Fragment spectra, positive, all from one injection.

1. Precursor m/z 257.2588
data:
- {mz: 97.0671, intensity: 5}
- {mz: 105.0316, intensity: 11}
- {mz: 137.1324, intensity: 7, annotation: "C10H17+"}
- {mz: 155.1396, intensity: 5}
- {mz: 163.0741, intensity: 29}
- {mz: 163.0997, intensity: 5}
- {mz: 195.1000, intensity: 5}
- {mz: 212.2007, intensity: 68, annotation: "C13H26NO+ (loss of C2H7N)"}
- {mz: 213.1150, intensity: 5}
- {mz: 213.2041, intensity: 16}
- {mz: 234.0475, intensity: 6}
- {mz: 239.1323, intensity: 9}
- {mz: 241.1753, intensity: 5}
- {mz: 257.2587, intensity: 100, annotation: "C15H33N2O+ (precursor)"}
Interpretation: [M+H]+ of C15H32N2O, probably N-[3-(dimethylamino)propyl]decanamide, CCCCCCCCCC(=O)NCCCN(C)C. A better scan would help confirm this. Confidence 0.72. Eluted at 4.1 min.
Ranked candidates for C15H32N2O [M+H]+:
N-[3-(dimethylamino)propyl]decanamide, CCCCCCCCCC(=O)NCCCN(C)C: 0.72
something else: 0.28

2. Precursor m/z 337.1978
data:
- {mz: 96.0693, intensity: 5}
- {mz: 155.0803, intensity: 5}
- {mz: 159.1139, intensity: 5, annotation: "C7H15N2O2+"}
- {mz: 167.0710, intensity: 4, annotation: "C9H11O3+"}
- {mz: 176.0750, intensity: 6}
- {mz: 210.1215, intensity: 5}
- {mz: 214.0892, intensity: 6}
- {mz: 222.0726, intensity: 4}
- {mz: 223.0330, intensity: 5}
- {mz: 223.0925, intensity: 7, annotation: "C8H11N6O2+"}
- {mz: 253.1378, intensity: 4}
- {mz: 303.1593, intensity: 7, annotation: "C14H19N6O2+ (loss of CH6O)"}
- {mz: 319.1868, intensity: 6, annotation: "C15H23N6O2+ (loss of H2O)"}
- {mz: 337.2003, intensity: 100, annotation: "C15H25N6O3+ (precursor)"}
Interpretation: [M+H]+ of C15H24N6O3, probably C1CN(c2nc(N3CCOCC3)nc(N3CCOCC3)n2)CCO1. A better scan would help confirm this. Confidence 0.71. Eluted at 4.0 min.
Ranked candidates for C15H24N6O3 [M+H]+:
C1CN(c2nc(N3CCOCC3)nc(N3CCOCC3)n2)CCO1: 0.71
something else: 0.29

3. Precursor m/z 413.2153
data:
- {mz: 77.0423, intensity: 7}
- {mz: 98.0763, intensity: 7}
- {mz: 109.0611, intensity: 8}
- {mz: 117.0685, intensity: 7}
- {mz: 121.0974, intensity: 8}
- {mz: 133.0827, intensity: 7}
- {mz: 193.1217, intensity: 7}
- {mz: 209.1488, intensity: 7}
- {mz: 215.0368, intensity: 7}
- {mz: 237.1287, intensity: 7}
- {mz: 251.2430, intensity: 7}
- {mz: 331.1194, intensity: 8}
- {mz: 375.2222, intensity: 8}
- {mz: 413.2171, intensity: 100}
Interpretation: Ion formula C19H34NaO8+; adduct and structure open. Another ion of the same compound would help confirm this. Eluted at 3.9 min.

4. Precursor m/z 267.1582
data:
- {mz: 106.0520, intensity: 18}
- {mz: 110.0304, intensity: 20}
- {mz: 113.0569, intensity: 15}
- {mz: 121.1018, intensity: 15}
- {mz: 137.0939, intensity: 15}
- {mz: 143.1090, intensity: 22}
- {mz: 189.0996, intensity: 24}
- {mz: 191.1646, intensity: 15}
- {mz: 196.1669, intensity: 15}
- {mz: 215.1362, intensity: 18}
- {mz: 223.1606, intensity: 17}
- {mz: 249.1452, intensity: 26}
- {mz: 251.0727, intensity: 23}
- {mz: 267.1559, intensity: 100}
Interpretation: Tentative composition C15H23O4+. A better scan would help confirm this. Some main peaks are unassigned, so the spectrum may be mixed. Eluted at 3.7 min.

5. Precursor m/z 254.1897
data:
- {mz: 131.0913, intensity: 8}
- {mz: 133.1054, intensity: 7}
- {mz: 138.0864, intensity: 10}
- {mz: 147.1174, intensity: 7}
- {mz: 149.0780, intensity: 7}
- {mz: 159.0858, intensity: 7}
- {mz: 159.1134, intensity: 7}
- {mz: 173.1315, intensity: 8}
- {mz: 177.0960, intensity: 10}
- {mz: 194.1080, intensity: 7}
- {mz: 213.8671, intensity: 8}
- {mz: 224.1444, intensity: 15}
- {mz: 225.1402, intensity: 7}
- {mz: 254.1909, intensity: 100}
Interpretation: Tentative composition C18H24N+. A better scan would help confirm this. Eluted at 3.8 min.

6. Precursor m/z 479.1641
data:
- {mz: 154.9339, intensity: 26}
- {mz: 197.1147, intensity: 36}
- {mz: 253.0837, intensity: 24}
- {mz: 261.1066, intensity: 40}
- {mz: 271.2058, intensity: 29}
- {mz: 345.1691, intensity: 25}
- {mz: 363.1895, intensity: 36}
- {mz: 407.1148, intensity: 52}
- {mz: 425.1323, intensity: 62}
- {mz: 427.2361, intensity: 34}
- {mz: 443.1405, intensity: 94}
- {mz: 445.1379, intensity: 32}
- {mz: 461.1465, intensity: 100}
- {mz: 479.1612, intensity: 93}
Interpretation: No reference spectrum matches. No confident formula. Precursor loses 2 H2O to 443.1405, 3 H2O to 425.1323. Eluted at 4.0 min.

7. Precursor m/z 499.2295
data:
- {mz: 131.0891, intensity: 20}
- {mz: 179.1213, intensity: 24}
- {mz: 261.1121, intensity: 100}
- {mz: 262.1125, intensity: 20}
- {mz: 271.1424, intensity: 20}
- {mz: 294.1284, intensity: 22}
- {mz: 295.2052, intensity: 29}
- {mz: 312.0791, intensity: 19}
- {mz: 314.3877, intensity: 19}
- {mz: 319.2098, intensity: 24, annotation: "C16H31O6+"}
- {mz: 339.1396, intensity: 20, annotation: "C15H24NaO7+"}
- {mz: 341.1671, intensity: 19}
- {mz: 362.2891, intensity: 21}
- {mz: 497.2401, intensity: 23}
Interpretation: Ion C26H36NaO8+, likely [2M+Na]+ of C13H18O4; structure open. Another ion of the same compound would help confirm this. Confidence 0.89. Eluted at 4.1 min.

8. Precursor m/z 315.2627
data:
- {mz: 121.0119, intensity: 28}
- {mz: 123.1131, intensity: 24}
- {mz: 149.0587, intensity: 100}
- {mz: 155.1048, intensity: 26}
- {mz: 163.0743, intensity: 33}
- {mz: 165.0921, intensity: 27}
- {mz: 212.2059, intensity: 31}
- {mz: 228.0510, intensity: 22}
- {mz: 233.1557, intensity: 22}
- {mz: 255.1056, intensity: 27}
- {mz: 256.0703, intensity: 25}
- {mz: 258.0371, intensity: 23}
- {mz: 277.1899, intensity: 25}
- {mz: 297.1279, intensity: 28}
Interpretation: Ion formula C17H35N2O3+; adduct and structure open. A better scan would help confirm this. Some main peaks are unassigned, so the spectrum may be mixed. Eluted at 4.1 min.

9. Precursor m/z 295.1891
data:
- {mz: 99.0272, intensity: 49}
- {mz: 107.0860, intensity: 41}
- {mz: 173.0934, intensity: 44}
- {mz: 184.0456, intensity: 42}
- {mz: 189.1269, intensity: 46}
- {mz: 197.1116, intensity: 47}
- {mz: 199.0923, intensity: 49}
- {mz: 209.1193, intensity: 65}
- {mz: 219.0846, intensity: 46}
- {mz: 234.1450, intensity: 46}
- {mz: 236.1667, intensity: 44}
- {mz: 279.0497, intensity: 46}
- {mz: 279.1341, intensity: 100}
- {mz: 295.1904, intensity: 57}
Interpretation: Tentative composition C17H27O4+. A better scan would help confirm this. Some main peaks are unassigned, so the spectrum may be mixed. Eluted at 3.8 min.

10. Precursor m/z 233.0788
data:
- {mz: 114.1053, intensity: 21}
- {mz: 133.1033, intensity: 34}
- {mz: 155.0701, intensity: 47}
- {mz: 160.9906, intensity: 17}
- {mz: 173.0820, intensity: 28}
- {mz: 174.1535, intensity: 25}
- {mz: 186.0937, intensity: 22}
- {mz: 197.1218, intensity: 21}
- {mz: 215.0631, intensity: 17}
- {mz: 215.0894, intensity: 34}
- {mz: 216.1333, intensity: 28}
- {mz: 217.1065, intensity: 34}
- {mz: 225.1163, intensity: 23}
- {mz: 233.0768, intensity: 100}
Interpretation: Tentative composition C11H14NaO4+. Another ion of the same compound would help confirm this. Some main peaks are unassigned, so the spectrum may be mixed. Eluted at 3.8 min.

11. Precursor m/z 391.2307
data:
- {mz: 189.1136, intensity: 30, annotation: "C9H17O4+"}
- {mz: 203.1242, intensity: 61}
- {mz: 204.1403, intensity: 35}
- {mz: 217.1420, intensity: 56}
- {mz: 218.1559, intensity: 30}
- {mz: 227.1293, intensity: 47}
- {mz: 231.1221, intensity: 100, annotation: "C11H19O5+"}
- {mz: 245.1387, intensity: 75, annotation: "C12H21O5+"}
- {mz: 262.1200, intensity: 88}
- {mz: 355.2090, intensity: 27, annotation: "C20H29F2O3+ (loss of 2 H2O)"}
- {mz: 373.2255, intensity: 87}
- {mz: 374.2227, intensity: 33}
- {mz: 389.1932, intensity: 27}
- {mz: 389.2345, intensity: 28}
Interpretation: Tentatively Lubiprostone, CCCCC(F)(F)C1(O)CCC2C(CC(=O)C2CCCCCCC(=O)O)O1 (C20H32F2O5, [M+H]+). A better scan would help confirm this. Confidence 0.54. Eluted at 3.9 min.
Ranked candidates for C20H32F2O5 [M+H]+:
Lubiprostone, CCCCC(F)(F)C1(O)CCC2C(CC(=O)C2CCCCCCC(=O)O)O1: 0.54
something else: 0.46

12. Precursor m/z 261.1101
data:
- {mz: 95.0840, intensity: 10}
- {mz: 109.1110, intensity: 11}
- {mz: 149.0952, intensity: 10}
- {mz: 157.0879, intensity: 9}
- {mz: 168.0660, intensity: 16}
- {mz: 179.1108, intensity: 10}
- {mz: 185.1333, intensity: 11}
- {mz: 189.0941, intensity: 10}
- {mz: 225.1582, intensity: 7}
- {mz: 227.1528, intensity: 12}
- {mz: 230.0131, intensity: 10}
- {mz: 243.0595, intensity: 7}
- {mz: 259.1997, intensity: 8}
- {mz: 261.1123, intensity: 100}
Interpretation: Tentative composition C13H18NaO4+. Another ion of the same compound would help confirm this. Eluted at 4.0 min.

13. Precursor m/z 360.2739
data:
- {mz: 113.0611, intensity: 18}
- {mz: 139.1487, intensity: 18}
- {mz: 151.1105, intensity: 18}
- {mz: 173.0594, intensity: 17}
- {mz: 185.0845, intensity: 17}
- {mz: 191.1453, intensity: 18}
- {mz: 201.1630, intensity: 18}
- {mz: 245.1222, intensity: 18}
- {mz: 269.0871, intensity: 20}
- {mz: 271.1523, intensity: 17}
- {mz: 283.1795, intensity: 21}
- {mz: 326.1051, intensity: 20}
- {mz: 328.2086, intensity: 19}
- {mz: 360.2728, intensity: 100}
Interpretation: Ion formula C19H38NO5+; adduct and structure open. A better scan would help confirm this. Eluted at 3.8 min.

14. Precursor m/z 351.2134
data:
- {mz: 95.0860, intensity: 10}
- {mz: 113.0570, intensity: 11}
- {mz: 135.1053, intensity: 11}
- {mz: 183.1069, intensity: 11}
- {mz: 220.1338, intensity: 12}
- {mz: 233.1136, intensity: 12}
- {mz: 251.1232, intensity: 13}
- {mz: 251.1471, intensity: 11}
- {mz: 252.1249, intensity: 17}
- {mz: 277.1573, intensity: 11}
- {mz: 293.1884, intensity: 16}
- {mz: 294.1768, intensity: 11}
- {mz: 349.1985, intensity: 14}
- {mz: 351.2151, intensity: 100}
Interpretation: Tentative composition C20H31O5+. A better scan would help confirm this. Eluted at 3.9 min.

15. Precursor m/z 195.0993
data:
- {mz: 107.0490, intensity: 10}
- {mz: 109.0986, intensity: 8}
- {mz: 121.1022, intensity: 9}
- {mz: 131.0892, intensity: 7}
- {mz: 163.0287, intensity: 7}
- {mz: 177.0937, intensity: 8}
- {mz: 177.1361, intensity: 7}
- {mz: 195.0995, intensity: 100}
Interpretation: Ion formula C9H16NaO3+; adduct and structure open. Another ion of the same compound would help confirm this. Eluted at 3.7 min.

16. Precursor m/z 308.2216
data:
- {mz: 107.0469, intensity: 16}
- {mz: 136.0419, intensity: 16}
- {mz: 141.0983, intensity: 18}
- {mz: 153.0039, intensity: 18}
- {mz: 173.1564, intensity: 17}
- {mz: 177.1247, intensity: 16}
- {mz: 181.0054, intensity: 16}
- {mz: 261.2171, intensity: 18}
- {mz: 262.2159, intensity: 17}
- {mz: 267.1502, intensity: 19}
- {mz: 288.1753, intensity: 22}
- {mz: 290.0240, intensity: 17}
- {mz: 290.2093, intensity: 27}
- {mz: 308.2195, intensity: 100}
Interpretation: Tentative composition C18H30NO3+. Some main peaks are unassigned, so the spectrum may be mixed. Eluted at 3.7 min.

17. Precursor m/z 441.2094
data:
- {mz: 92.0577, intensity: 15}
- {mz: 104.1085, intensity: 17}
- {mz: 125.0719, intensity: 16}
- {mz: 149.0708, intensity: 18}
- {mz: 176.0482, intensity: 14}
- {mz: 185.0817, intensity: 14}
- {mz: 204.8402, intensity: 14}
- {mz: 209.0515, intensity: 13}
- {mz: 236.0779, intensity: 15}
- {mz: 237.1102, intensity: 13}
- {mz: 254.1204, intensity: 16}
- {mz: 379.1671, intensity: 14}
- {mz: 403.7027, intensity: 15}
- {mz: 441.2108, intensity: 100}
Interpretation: Ion formula C20H34NaO9+; adduct and structure open. Another ion of the same compound would help confirm this. Some main peaks are unassigned, so the spectrum may be mixed. Eluted at 4.1 min.

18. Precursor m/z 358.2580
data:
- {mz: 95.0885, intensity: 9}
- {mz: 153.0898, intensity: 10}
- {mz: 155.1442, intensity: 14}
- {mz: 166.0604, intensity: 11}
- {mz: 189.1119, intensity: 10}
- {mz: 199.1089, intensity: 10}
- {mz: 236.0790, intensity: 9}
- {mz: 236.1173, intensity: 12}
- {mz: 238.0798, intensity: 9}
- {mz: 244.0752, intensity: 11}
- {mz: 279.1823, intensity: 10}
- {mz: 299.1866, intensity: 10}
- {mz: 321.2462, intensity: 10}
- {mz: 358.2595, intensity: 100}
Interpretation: Ion formula C19H36NO5+; adduct and structure open. A better scan would help confirm this. Eluted at 4.1 min.

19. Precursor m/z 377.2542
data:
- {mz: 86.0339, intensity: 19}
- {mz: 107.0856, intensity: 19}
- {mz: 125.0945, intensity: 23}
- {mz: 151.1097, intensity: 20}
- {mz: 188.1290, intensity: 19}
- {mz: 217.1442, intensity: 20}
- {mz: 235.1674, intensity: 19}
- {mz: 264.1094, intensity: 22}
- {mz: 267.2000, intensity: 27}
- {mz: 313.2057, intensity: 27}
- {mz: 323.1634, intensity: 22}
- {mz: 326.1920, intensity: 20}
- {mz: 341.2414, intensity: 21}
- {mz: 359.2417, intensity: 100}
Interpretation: Ion formula C19H37O7+; adduct and structure open. A better scan would help confirm this. Some main peaks are unassigned, so the spectrum may be mixed. Eluted at 4.0 min.

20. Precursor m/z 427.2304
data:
- {mz: 85.0301, intensity: 12, annotation: "C4H5O2+"}
- {mz: 93.0694, intensity: 7}
- {mz: 99.0804, intensity: 22, annotation: "C6H11O+"}
- {mz: 107.0835, intensity: 7}
- {mz: 145.0493, intensity: 13, annotation: "C6H9O4+"}
- {mz: 189.1619, intensity: 11}
- {mz: 207.0726, intensity: 7}
- {mz: 211.0987, intensity: 8, annotation: "C11H15O4+"}
- {mz: 223.1042, intensity: 7}
- {mz: 235.1306, intensity: 7, annotation: "C12H20NaO3+"}
- {mz: 237.0737, intensity: 7, annotation: "C10H14NaO5+"}
- {mz: 407.2080, intensity: 7}
- {mz: 425.2520, intensity: 10}
- {mz: 427.2307, intensity: 100, annotation: "C20H36NaO8+ (precursor)"}
Interpretation: Tentative composition C20H36NaO8+. Eluted at 4.1 min.

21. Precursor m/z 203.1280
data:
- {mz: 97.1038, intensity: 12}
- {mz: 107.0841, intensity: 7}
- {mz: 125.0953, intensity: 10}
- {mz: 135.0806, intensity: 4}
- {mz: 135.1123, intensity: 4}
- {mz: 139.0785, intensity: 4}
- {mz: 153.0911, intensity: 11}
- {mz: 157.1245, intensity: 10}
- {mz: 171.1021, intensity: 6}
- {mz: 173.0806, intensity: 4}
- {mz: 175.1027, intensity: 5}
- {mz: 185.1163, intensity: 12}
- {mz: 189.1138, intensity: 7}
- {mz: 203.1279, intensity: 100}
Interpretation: Ion C10H19O4+, likely [M+H]+ of C10H18O4; structure open. Eluted at 3.9 min.

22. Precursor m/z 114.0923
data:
- {mz: 86.0615, intensity: 18, annotation: "C4H8NO+ (loss of C2H4)"}
- {mz: 95.0859, intensity: 18}
- {mz: 114.0918, intensity: 100, annotation: "C6H12NO+ (precursor)"}
Interpretation: Ion C6H12NO+, likely [M+H]+ of C6H11NO; structure open. A better scan would help confirm this. Confidence 0.88. Eluted at 3.8 min.

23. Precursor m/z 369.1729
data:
- {mz: 133.1023, intensity: 19, annotation: "C10H13+"}
- {mz: 159.1162, intensity: 29, annotation: "C12H15+"}
- {mz: 169.0999, intensity: 15, annotation: "C13H13+"}
- {mz: 197.1331, intensity: 21, annotation: "C15H17+"}
- {mz: 198.1373, intensity: 17}
- {mz: 213.1646, intensity: 32, annotation: "C16H21+"}
- {mz: 253.1964, intensity: 100, annotation: "C16H29S+"}
- {mz: 254.2001, intensity: 36}
- {mz: 271.2103, intensity: 39}
- {mz: 272.2106, intensity: 33}
- {mz: 295.1053, intensity: 18}
- {mz: 351.1621, intensity: 37, annotation: "C19H27O4S+ (loss of H2O)"}
- {mz: 352.1678, intensity: 42}
- {mz: 367.2093, intensity: 17}
Interpretation: Tentatively dehydroepiandrosterone sulfate, CC12CCC3C(CC=C4CC(OS(=O)(=O)O)CCC43C)C1CCC2=O or a related isomer (C19H28O5S, [M+H]+). Likely class: Steroids and steroid derivatives. Confidence 0.52. Eluted at 4.0 min.
Ranked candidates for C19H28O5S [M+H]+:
dehydroepiandrosterone sulfate, CC12CCC3C(CC=C4CC(OS(=O)(=O)O)CCC43C)C1CCC2=O: 0.32
CC1CC2C(CC=C3CC(OS(=O)(=O)O)CCC32C)C2CCC(=O)C12: 0.09
CC12CCC3C(CC=C4CC(OSOOO)CCC43C)C1CCC2=O: 0.05
something else: 0.54

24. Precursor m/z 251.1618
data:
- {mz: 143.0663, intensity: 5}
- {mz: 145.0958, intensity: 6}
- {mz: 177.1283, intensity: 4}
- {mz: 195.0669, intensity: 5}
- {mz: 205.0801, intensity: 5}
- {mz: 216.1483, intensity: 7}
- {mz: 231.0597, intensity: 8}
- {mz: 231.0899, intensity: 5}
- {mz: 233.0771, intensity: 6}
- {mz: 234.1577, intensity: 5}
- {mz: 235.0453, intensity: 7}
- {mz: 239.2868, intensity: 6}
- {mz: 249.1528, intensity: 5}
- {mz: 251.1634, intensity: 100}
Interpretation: Tentative composition C15H23O3+. A better scan would help confirm this. Eluted at 3.9 min.

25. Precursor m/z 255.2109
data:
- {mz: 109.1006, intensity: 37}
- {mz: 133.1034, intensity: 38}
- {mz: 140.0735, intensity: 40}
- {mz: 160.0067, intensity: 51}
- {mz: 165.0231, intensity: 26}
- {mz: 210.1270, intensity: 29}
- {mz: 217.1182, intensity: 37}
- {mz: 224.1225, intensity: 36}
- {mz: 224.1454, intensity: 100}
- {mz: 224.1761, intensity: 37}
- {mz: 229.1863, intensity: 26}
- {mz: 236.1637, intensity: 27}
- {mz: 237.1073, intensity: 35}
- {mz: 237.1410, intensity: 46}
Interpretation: Tentative composition C19H27+. Another ion of the same compound would help confirm this. Eluted at 3.8 min.

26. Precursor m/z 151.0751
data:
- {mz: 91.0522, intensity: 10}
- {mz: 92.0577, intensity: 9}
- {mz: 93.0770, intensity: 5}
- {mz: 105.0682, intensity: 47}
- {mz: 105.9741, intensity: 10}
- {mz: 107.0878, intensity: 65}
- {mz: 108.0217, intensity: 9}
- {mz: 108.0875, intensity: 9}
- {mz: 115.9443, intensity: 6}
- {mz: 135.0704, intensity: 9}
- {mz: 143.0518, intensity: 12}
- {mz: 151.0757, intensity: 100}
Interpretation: Ion formula C9H11O2+; adduct and structure open. A better scan would help confirm this. Eluted at 4.0 min.

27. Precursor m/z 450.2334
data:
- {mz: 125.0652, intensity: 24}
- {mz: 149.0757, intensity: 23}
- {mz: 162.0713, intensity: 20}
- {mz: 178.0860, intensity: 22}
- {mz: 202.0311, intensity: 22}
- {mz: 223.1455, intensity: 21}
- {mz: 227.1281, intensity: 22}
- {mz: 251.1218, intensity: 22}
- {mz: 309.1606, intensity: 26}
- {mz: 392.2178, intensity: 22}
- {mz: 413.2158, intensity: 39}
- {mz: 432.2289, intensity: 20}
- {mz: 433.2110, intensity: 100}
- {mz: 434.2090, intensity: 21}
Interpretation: Ion formula C20H36NO10+; adduct and structure open. A better scan would help confirm this. Eluted at 4.1 min.

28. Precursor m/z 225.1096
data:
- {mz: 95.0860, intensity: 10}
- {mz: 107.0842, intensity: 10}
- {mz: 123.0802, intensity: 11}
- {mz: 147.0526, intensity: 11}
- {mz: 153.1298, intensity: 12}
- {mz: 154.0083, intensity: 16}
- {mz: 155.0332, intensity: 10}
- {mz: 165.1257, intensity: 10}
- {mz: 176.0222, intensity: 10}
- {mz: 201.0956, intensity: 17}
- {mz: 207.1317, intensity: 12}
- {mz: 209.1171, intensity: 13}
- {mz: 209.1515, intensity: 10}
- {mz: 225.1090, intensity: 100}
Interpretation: Ion formula C10H18NaO4+; adduct and structure open. Another ion of the same compound would help confirm this. Eluted at 3.9 min.

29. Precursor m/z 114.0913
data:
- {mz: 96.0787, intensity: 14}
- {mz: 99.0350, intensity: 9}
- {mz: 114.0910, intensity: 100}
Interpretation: Ion formula C6H12NO+; adduct and structure open. A better scan would help confirm this. Eluted at 3.9 min.

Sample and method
Organism: Homo sapiens
Acquired on: maXis
Study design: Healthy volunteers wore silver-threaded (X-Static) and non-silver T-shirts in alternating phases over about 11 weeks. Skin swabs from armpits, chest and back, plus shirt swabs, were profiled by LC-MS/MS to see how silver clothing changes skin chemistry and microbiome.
Sample metadata: material: skin swab, armpit; clinical group: healthy; method: reverse phase C18, positive ESI, Maxis Impact II; time: Week 9
Data set: Lululemon clothes study
